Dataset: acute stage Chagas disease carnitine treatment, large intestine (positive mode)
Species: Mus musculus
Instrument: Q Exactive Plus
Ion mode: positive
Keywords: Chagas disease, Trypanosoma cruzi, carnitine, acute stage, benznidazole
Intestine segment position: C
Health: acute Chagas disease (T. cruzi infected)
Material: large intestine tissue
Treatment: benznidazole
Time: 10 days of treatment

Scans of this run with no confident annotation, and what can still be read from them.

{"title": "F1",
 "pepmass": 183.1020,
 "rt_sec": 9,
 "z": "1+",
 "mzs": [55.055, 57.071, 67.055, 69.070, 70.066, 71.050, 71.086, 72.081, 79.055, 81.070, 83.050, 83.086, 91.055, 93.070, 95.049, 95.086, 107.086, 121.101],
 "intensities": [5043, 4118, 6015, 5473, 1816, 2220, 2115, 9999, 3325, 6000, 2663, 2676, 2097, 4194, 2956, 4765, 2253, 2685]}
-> Low-mass fragments fit 121.101 C9H13+, 107.086 C8H11+, 95.086 C7H11+, 95.049 C6H7O+, 93.070 C7H9+, 91.055 C7H7+, 83.086 C6H11+, 83.050 C5H7O+, 81.070 C6H9+, 79.055 C6H7+, 72.081 C4H10N+, 71.086 C5H11+, 71.050 C4H7O+, 69.070 C5H9+, 67.055 C5H7+, 57.071 C4H9+, 55.055 C4H7+. Commonly read as 91.055 (benzyl or tropylium), though other structures fit.

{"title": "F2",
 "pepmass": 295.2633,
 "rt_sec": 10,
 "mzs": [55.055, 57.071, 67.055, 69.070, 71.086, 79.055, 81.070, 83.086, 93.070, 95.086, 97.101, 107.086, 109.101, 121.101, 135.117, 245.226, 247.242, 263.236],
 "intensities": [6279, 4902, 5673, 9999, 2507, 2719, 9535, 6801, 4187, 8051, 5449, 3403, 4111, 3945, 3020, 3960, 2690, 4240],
 "annotation": ["C4H7+", "C4H9+", "C5H7+", "C5H9+", "C5H11+", "C6H7+", "C6H9+", "C6H11+", "C7H9+", "C7H11+", "C7H13+ (C12H22O2 lost)", "C8H11+ (C11H24O2 lost)", "C8H13+ (C11H22O2 lost)", "C9H13+ (C10H22O2 lost)", "C10H15+ (C9H20O2 lost)", "C18H29+ (CH6O2 lost)", "C18H31+ (CH4O2 lost)", "C18H31O+ (CH4O lost)"]}
-> A weak lead: FA 18:1;O methyl ester, C19H36O3, [M+H-H2O]+. Confidence 0.66.

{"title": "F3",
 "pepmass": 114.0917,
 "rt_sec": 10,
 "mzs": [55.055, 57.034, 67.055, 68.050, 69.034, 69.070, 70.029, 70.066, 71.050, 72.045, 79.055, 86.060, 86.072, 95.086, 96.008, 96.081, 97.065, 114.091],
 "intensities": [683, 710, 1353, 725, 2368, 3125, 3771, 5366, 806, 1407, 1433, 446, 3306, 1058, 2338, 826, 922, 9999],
 "annotation": ["C4H7+ (C2H5NO lost)", "C3H5O+ (C3H7N lost)", "C5H7+ (CH5NO lost)", "C4H6N+ (C2H6O lost)", "C4H5O+ (C2H7N lost)", "C5H9+ (CH3NO lost)", "C3H4NO+ (C3H8 lost)", "C4H8N+ (C2H4O lost)", "C4H7O+ (C2H5N lost)", "C3H6NO+ (C3H6 lost)", "C6H7+ (H2O + NH3 lost)", "C4H8NO+ (C2H4 lost)", "", "", "", "C6H10N+ (H2O lost)", "C6H9O+ (NH3 lost)", "C6H12NO+ (precursor)"]}
-> C6H12NO+; most likely C6H11NO as [M+H]+. No structure assigned. Confidence 0.79.

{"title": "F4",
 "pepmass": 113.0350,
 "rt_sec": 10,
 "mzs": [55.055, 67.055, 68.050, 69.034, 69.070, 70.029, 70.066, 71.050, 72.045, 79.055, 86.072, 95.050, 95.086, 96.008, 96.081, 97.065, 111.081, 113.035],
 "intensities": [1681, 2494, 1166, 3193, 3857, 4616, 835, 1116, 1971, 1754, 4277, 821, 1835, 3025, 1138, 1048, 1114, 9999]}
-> Likely Uracil, O=c1cc[nH]c(=O)[nH]1 (C4H4N2O2, [M+H]+).

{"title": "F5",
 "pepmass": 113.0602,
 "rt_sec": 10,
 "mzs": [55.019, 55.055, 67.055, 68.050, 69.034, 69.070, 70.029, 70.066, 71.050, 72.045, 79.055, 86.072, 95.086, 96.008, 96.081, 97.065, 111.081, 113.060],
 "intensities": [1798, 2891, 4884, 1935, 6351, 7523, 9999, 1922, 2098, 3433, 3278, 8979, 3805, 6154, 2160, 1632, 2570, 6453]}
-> Mass differences fit C2H2O to 71.050, CO2 to 69.070, CH2O2 to 67.055. Low-mass fragments fit 97.065 C6H9O+, 79.055 C6H7+, 72.045 C3H6NO+, 71.050 C4H7O+, 70.029 C3H4NO+, 69.070 C5H9+, 69.034 C4H5O+, 68.050 C4H6N+, 67.055 C5H7+, 55.055 C4H7+, 55.019 C3H3O+.

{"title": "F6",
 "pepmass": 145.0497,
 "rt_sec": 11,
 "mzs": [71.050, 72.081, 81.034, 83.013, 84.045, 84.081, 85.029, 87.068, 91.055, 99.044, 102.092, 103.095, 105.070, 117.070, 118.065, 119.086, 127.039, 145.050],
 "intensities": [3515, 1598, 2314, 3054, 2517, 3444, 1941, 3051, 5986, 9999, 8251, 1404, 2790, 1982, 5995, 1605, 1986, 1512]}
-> Mass differences fit H2O to 127.039, CH2O2 to 99.044, CH2O2 + H2O to 81.034, C2H2O3 to 71.050. Low-mass fragments fit 127.039 C6H7O3+, 99.044 C5H7O2+, 91.055 C7H7+, 85.029 C4H5O2+, 84.045 C4H6NO+, 83.013 C4H3O2+, 81.034 C5H5O+, 71.050 C4H7O+. Commonly read as 91.055 (benzyl or tropylium), 84.045 (glutamate or glutamine fragment), though other structures fit.

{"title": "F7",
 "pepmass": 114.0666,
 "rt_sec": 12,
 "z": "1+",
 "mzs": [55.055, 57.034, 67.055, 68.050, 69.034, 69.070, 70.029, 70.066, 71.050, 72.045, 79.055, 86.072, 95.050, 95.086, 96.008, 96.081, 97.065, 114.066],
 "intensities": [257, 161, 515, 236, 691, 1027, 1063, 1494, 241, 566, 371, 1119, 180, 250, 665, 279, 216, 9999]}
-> C4H8N3O+; most likely C4H7N3O as [M+H]+. No structure assigned.

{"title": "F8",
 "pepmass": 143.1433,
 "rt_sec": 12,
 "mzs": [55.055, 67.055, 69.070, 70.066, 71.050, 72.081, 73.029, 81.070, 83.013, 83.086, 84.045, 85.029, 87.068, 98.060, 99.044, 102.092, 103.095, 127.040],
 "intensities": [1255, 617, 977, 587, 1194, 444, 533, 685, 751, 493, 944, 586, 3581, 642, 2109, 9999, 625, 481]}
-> C9H19O+; most likely C9H18O as [M+H]+. No structure assigned. Much of the strong signal is not assigned to this ion.

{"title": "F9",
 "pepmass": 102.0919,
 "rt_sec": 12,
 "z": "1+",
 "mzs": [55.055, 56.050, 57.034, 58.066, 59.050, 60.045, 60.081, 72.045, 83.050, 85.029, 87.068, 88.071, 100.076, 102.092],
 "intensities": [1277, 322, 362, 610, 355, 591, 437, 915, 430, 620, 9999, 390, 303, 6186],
 "annotation": ["C4H7+ (CH5NO lost)", "", "", "C3H8N+ (C2H4O lost)", "", "C2H6NO+ (C3H6 lost)", "C3H10N+ (C2H2O lost)", "C3H6NO+ (C2H6 lost)", "", "", "", "", "", "C5H12NO+ (precursor)"]}
-> Ion formula probably C5H12NO+. Confidence 0.80.

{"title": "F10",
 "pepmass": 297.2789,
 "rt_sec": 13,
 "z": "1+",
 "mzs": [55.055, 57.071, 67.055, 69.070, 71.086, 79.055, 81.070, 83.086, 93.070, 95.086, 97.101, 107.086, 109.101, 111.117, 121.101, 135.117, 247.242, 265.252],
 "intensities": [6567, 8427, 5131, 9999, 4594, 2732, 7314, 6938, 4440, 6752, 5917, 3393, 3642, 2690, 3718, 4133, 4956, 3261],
 "annotation": ["C4H7+", "C4H9+", "C5H7+", "C5H9+", "C5H11+", "C6H7+", "C6H9+", "C6H11+", "C7H9+", "C7H11+", "C7H13+", "C8H11+ (C11H26O2 lost)", "C8H13+ (C11H24O2 lost)", "C8H15+ (C11H22O2 lost)", "C9H13+ (C10H24O2 lost)", "C10H15+ (C9H22O2 lost)", "C18H31+ (CH6O2 lost)", ""]}
-> A weak lead: FA 18:1 methyl ester, C19H36O2, [M+H]+. Confidence 0.64.

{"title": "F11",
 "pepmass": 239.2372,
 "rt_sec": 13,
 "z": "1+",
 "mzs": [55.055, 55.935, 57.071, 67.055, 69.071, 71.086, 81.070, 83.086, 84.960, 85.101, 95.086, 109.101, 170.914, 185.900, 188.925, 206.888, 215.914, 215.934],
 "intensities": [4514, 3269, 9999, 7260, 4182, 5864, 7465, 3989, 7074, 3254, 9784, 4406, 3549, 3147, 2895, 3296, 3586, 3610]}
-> Low-mass fragments fit 109.101 C8H13+, 95.086 C7H11+, 85.101 C6H13+, 83.086 C6H11+, 81.070 C6H9+, 71.086 C5H11+, 69.071 C5H9+, 67.055 C5H7+, 57.071 C4H9+, 55.055 C4H7+.

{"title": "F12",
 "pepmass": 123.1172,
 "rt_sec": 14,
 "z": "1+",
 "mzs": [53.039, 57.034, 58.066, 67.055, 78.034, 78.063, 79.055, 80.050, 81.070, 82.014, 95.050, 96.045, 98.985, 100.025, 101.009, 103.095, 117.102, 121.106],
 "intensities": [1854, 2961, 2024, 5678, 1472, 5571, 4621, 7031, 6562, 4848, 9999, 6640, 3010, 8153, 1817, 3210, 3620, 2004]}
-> The ion is C9H15+. A better scan would help confirm this. Much of the strong signal is not assigned to this ion.

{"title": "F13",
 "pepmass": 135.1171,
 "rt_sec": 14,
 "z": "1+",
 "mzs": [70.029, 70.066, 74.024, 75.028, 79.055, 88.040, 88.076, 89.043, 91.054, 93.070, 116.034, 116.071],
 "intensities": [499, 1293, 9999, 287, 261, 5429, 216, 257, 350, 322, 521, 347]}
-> Unassigned.

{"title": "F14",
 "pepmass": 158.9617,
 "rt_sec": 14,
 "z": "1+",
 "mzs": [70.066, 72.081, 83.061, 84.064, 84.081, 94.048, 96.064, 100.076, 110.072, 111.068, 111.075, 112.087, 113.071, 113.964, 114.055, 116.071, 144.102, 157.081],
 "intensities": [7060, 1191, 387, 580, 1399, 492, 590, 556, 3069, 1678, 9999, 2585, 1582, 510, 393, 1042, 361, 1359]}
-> Unknown.

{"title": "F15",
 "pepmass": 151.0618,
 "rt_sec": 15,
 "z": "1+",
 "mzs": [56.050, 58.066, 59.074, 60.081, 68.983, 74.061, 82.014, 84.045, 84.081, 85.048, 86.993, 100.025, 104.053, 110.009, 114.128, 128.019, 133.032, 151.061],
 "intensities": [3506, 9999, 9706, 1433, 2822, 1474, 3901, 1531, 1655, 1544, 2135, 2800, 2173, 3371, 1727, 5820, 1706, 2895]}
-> Ion formula probably C6H7N4O+. A better scan would help confirm this. Much of the strong signal is not assigned to this ion.

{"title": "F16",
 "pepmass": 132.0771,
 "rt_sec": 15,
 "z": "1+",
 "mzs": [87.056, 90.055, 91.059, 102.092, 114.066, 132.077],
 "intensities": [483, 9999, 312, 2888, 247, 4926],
 "annotation": ["C3H7N2O+ (CH3NO lost)", "C3H8NO2+ (CH2N2 lost)", "", "", "", "C4H10N3O2+ (precursor)"]}
-> Likely Creatine, CN(CC(=O)O)C(=N)N (C4H9N3O2, [M+H]+). Confidence 0.83.
Structure candidates for C4H9N3O2 [M+H]+, most likely first: 0.83 Creatine, CN(CC(=O)O)C(=N)N; 0.17 other

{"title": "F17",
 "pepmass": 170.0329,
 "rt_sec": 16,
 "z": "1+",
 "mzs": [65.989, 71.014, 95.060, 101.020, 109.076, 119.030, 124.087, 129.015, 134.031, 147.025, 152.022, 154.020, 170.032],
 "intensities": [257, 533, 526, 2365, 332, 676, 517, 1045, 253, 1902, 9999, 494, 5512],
 "annotation": ["", "", "", "", "", "", "", "", "", "", "C4H7KN3O+ (H2O lost)", "", "C4H9KN3O2+ (precursor)"]}
-> Likely Creatine, CN(CC(=O)O)C(=N)N (C4H9N3O2, [M+K]+). This ion alone may not settle the call. Confidence 0.80.

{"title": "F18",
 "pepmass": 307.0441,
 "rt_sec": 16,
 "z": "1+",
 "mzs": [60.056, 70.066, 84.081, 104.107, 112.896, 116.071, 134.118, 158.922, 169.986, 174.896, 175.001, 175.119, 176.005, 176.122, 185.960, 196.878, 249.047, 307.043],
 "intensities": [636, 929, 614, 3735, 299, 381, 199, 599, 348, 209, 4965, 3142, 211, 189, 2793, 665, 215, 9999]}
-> Mass differences fit C5H8O4 to 175.001. Low-mass fragments fit 116.071 C5H10NO2+, 104.107 C5H14NO+, 84.081 C5H10N+, 70.066 C4H8N+. Commonly read as 104.107 (choline), 70.066 (proline immonium), though other structures fit.

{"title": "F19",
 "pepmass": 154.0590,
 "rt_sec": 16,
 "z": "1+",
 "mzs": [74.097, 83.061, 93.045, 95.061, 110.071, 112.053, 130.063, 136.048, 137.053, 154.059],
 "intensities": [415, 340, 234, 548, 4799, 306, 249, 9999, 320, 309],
 "annotation": ["", "", "", "", "", "", "", "C4H7N3NaO+ (H2O lost)", "", "C4H9N3NaO2+ (precursor)"]}
-> Likely Creatine, CN(CC(=O)O)C(=N)N (C4H9N3O2, [M+Na]+). Likely class: Carboxylic acids and derivatives. This ion alone may not settle the call. Confidence 0.80.

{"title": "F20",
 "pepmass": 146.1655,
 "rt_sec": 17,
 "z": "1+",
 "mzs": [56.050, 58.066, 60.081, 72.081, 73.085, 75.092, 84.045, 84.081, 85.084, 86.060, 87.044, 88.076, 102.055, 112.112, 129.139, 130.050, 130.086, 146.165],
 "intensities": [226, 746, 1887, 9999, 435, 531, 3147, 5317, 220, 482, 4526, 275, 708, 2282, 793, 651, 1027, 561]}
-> spermidine, NCCCCNCCCN; C7H19N3, [M+H]+. No standard was run. Much of the strong signal is not assigned to this ion.

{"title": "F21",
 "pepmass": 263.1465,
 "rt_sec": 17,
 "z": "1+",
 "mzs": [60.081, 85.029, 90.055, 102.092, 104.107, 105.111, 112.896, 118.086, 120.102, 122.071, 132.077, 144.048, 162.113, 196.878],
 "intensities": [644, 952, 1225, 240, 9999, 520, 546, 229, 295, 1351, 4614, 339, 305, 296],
 "annotation": ["C3H10N+", "C4H5O2+ (C4H14N6O2 lost)", "C3H8NO2+ (C5H11N5O2 lost)", "", "C5H14NO+ (C3H5N5O3 lost)", "", "", "", "", "C6H8N3+ (C2H11N3O4 lost)", "C4H10N3O2+ (C4H9N3O2 lost)", "", "", ""]}
-> Tentatively Creatine, CN(CC(=O)O)C(=N)N (C4H9N3O2, [2M+H]+). This ion alone may not settle the call. Confidence 0.58.

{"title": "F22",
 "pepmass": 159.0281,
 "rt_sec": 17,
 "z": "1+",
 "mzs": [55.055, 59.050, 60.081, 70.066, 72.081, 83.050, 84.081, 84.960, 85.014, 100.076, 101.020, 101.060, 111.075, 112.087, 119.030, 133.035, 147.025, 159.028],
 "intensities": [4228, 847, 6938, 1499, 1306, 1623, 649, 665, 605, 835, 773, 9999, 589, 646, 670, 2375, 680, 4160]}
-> Low-mass fragments fit 83.050 C5H7O+, 59.050 C3H7O+, 55.055 C4H7+.

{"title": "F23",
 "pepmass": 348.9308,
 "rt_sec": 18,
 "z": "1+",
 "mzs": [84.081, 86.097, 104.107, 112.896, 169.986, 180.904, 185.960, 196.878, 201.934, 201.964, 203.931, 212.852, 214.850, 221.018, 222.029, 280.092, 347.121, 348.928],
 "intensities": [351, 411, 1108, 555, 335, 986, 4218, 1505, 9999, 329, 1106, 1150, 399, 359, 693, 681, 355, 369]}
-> Reads as inorganic or metal-containing ion. Confidence 0.80.

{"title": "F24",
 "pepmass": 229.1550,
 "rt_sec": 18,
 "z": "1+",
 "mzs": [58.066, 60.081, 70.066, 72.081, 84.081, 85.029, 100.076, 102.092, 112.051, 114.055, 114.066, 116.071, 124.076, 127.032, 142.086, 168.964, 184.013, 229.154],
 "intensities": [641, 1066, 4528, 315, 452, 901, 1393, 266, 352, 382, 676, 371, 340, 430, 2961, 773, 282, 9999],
 "annotation": ["C3H8N+ (C8H13NO3 lost)", "C3H10N+ (C8H11NO3 lost)", "C4H8N+ (C7H13NO3 lost)", "C4H10N+ (C7H11NO3 lost)", "C5H10N+ (C6H11NO3 lost)", "C4H5O2+ (C7H16N2O lost)", "C5H10NO+ (C6H11NO2 lost)", "C5H12NO+ (C6H9NO2 lost)", "", "C5H8NO2+ (C6H13NO lost)", "", "C5H10NO2+ (C6H11NO lost)", "C7H10NO+ (C4H11NO2 lost)", "", "C7H12NO2+ (C4H9NO lost)", "", "", "C11H21N2O3+ (precursor)"]}
-> Tentatively Tmap, CC(C(=O)N1CCCC1C(=O)[O-])[N+](C)(C)C (C11H21N2O3, [M]+). Confidence 0.64.
Structure candidates for C11H20N2O3 [M]+, most likely first: 0.64 Tmap, CC(C(=O)N1CCCC1C(=O)[O-])[N+](C)(C)C; 0.36 other

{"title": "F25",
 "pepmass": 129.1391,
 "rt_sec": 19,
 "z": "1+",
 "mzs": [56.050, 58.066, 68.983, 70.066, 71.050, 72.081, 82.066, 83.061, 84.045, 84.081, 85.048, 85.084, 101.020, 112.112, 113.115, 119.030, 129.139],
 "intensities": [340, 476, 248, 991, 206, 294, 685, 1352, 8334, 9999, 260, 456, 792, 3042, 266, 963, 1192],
 "annotation": ["", "C3H8N+ (C4H9N lost)", "", "C4H8N+ (C3H9N lost)", "", "", "", "", "", "C5H10N+ (C2H7N lost)", "", "", "", "C7H14N+ (NH3 lost)", "", "", "C7H17N2+ (precursor)"]}
-> C7H17N2+; most likely C7H16N2 as [M+H]+. No structure assigned. A better scan would help confirm this. Confidence 0.75.
Structure candidates for C7H16N2 [M+H]+, most likely first: 0.12 3-pyrrolidin-1-ylpropan-1-amine, NCCCN1CCCC1; 0.04 1,5-diazonane, C1CCNCCCNC1; 0.84 other
